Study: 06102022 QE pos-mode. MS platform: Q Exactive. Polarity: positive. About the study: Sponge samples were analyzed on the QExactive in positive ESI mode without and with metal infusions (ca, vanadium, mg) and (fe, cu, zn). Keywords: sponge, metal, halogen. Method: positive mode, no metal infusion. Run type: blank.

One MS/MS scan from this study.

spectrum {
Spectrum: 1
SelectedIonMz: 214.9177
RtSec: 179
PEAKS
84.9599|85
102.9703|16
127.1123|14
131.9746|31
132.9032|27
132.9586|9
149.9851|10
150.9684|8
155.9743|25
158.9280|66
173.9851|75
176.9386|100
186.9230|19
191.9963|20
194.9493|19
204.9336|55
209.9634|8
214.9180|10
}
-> Reads as inorganic or metal-containing ion. Confidence 0.80.
